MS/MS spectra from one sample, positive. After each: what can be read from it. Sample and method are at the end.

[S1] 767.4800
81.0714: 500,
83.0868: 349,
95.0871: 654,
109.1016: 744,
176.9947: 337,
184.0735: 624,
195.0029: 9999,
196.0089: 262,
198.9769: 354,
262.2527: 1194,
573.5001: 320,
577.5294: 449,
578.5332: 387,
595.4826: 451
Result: Best ion formula, uncertain: C40H73NaO10P+. A better scan would help confirm this. Elutes at 405 s.
Assigned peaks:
- 109.1016 C8H13+
- 195.0029 C3H9NaO6P+

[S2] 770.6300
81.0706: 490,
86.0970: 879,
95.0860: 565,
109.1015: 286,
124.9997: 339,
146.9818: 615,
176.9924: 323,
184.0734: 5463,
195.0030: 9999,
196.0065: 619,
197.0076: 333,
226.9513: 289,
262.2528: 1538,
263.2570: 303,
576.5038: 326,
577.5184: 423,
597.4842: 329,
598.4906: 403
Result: By mass alone: 95.0860 C7H11+, 86.0970 C5H12N+. Elutes at 465 s.

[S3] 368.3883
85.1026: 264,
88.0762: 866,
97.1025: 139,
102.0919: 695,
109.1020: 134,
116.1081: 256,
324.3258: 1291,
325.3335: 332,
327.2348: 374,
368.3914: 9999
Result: C24H50NO+; most likely C24H49NO as [M+H]+. No structure assigned. A better scan would help confirm this. Elutes at 439 s.
Chance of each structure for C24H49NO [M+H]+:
- tetracosanamide, CCCCCCCCCCCCCCCCCCCCCCCC(N)=O, p=0.37
- other, p=0.63
Assigned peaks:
- 88.0762 C4H10NO+
- 102.0919 C5H12NO+
- 109.1020 C8H13+
- 116.1081 C6H14NO+
- 324.3258 C21H42NO+
- 368.3914 precursor

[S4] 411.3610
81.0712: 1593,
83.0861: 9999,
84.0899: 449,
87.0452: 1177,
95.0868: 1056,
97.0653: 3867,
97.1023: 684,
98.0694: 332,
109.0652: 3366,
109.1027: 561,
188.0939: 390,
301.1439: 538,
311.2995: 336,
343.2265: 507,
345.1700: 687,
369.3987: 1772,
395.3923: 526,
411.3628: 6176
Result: C29H47O+; most likely C29H46O as [M+H]+. No structure assigned. A better scan would help confirm this. Elutes at 441 s.
Chance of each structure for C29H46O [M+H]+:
- Stigmasta-4,6-dien-3-one, CCC(CCC(C)C1CCC2C3C=CC4=CC(=O)CCC4(C)C3CCC12C)C(C)C, p=0.36
- Stigmasta-3,5-dien-7-one, CCC(CCC(C)C1CCC2C3C(=O)C=C4C=CCCC4(C)C3CCC12C)C(C)C, p=0.06
- CCC(CCC(C)C1CCC2C3CC(=O)C4=CC=CCC4(C)C3CCC12C)C(C)C, p=0.03
- other, p=0.55
Assigned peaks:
- 83.0861 C6H11+
- 95.0868 C7H11+
- 97.0653 C6H9O+
- 97.1023 C7H13+
- 109.0652 C7H9O+
- 411.3628 precursor

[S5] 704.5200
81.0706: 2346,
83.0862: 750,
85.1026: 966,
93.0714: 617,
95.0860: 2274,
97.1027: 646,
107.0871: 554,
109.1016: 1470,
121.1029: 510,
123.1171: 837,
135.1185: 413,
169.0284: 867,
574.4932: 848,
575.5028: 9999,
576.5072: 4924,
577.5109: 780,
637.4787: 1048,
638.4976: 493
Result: C38H75NO8P+; most likely C38H71O8P as [M+NH4]+. No structure assigned. Class: Glycerophospholipids. Elutes at 433 s.
Chance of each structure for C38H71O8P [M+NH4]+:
- CCCCCC=CCC=CCCCCCCCC(=O)OC(COC(=O)CCCCCCCCCCCCCCC)COP(=O)(O)OC, p=0.30
- CCCCCC=CCC=CCCCCCCCC(=O)OCC(COP(=O)(O)OC)OC(=O)CCCCCCCCCCCCCCC (in silico), p=0.04
- other, p=0.66
Assigned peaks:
- 81.0706 C6H9+
- 83.0862 C6H11+
- 95.0860 C7H11+
- 109.1016 C8H13+
- 123.1171 C9H15+
- 575.5028 C37H67O4+
- 637.4787 C34H70O8P+

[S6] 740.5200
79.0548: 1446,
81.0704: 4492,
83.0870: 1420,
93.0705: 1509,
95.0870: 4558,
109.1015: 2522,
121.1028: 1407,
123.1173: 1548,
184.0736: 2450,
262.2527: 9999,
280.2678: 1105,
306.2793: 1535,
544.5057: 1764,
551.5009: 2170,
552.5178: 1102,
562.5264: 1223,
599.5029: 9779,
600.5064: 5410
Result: Ion formula C41H75NO8P+; adduct and structure open. A better scan would help confirm this. Elutes at 421 s.
Assigned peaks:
- 79.0548 C6H7+
- 81.0704 C6H9+
- 93.0705 C7H9+
- 109.1015 C8H13+
- 123.1173 C9H15+
- 184.0736 C5H15NO4P+
- 262.2527 C18H32N+
- 306.2793 C20H36NO+
- 552.5178 C38H66NO+
- 599.5029 C39H67O4+

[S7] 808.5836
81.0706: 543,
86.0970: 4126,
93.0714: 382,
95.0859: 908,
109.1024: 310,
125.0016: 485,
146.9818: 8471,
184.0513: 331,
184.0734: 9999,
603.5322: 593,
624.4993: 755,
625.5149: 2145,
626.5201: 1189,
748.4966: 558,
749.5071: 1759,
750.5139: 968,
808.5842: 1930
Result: Best ion formula, uncertain: C44H84NNaO8P+. Class: Glycerophospholipids. Elutes at 464 s.
Assigned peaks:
- 81.0706 C6H9+
- 86.0970 C5H12N+
- 95.0859 C7H11+
- 146.9818 C2H5NaO4P+
- 603.5322 C37H72NaO4+
- 749.5071 C41H75NaO8P+
- 808.5842 precursor

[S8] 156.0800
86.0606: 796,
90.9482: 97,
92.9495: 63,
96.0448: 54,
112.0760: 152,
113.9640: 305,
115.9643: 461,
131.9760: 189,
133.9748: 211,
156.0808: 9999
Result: Unknown. Elutes at 467 s.

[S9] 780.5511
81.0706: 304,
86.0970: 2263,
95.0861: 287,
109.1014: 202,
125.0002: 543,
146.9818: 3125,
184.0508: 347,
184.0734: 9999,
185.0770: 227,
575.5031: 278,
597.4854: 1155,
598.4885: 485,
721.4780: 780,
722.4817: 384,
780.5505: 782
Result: Likely the lipid PC 36:5 (C44H78NO8P, [M+H]+). Elutes at 454 s.
Assigned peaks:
- 86.0970 C5H12N+
- 125.0002 C2H6O4P+
- 184.0734 C5H15NO4P+
- 597.4854 C32H70O7P+
- 780.5505 precursor

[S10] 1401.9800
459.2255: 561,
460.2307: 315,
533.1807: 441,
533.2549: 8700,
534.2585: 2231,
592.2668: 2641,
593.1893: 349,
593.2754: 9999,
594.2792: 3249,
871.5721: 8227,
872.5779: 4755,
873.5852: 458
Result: Best ion formula, uncertain: C74H144N2NaO16P2+. Another ion of the same compound would help confirm this. Some main peaks are unassigned, so the spectrum may be mixed. Elutes at 400 s.

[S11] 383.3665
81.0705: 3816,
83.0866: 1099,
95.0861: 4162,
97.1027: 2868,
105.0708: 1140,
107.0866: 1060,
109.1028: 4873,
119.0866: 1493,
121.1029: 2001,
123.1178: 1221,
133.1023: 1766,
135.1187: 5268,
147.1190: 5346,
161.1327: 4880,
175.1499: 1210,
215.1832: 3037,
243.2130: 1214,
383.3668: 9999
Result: By mass alone: 161.1327 C12H17+, 133.1023 C10H13+, 123.1178 C9H15+, 119.0866 C9H11+, 107.0866 C8H11+, 105.0708 C8H9+, 95.0861 C7H11+, 83.0866 C6H11+, 81.0705 C6H9+. Elutes at 464 s.

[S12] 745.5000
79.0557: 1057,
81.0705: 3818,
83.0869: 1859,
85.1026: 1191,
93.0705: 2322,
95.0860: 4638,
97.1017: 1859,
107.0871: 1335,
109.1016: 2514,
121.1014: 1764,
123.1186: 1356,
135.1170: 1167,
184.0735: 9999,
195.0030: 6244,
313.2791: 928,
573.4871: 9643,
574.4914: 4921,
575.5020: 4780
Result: By mass alone: 135.1170 C10H15+, 121.1014 C9H13+, 109.1016 C8H13+, 97.1017 C7H13+, 95.0860 C7H11+, 93.0705 C7H9+, 81.0705 C6H9+. Elutes at 468 s.

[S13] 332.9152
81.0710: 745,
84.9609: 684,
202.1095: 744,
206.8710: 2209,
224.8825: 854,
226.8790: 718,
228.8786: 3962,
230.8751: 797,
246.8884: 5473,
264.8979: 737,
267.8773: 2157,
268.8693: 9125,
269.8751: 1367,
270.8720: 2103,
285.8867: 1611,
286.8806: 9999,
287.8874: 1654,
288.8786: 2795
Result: Reads as inorganic or metal-containing ion. Elutes at 473 s.

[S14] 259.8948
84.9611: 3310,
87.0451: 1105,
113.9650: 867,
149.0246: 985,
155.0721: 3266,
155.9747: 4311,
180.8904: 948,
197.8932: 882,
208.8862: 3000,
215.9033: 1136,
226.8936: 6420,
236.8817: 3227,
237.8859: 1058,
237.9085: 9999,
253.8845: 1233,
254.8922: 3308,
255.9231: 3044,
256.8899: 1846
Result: Reads as inorganic or metal-containing ion. Elutes at 476 s.

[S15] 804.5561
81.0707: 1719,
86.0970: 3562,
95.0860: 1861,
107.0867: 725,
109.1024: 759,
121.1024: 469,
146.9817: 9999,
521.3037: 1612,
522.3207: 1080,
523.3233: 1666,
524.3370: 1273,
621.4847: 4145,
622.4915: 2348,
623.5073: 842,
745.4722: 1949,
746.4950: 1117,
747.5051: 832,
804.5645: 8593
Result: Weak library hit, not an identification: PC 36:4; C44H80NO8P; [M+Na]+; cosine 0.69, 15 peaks. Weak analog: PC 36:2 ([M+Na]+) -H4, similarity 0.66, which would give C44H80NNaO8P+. By mass alone: 95.0860 C7H11+, 86.0970 C5H12N+, 81.0707 C6H9+. Commonly read as 86.0970 (leucine or isoleucine immonium), though other structures fit. Elutes at 433 s.

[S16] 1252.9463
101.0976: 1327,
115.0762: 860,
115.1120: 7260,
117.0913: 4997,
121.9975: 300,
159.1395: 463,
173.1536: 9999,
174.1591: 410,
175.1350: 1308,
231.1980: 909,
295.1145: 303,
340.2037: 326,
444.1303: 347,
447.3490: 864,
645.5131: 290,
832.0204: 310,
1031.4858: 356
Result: By mass alone: 117.0913 C6H13O2+, 115.0762 C6H11O2+. Elutes at 404 s.

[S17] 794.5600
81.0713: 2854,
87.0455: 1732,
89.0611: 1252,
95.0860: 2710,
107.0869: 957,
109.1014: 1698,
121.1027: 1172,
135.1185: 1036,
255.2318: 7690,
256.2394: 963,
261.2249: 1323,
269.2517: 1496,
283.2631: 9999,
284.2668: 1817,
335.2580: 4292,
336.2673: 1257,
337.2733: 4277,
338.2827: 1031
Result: By mass alone: 109.1014 C8H13+, 95.0860 C7H11+. Elutes at 397 s.

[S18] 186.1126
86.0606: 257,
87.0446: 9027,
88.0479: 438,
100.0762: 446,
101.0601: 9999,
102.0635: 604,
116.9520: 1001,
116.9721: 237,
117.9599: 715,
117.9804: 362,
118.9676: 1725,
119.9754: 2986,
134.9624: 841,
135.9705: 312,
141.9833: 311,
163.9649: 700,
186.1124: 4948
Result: Ion formula C9H16NO3+; adduct and structure open. A better scan would help confirm this. Elutes at 467 s.
Assigned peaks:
- 87.0446 C4H7O2+
- 100.0762 C5H10NO+
- 101.0601 C5H9O2+
- 186.1124 precursor

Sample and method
Species: Zea mays
Acquired on: Q-Exactive
Study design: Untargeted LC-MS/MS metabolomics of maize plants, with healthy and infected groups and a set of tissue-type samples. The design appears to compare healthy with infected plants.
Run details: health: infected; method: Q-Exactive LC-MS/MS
Project: 3D-Maize I
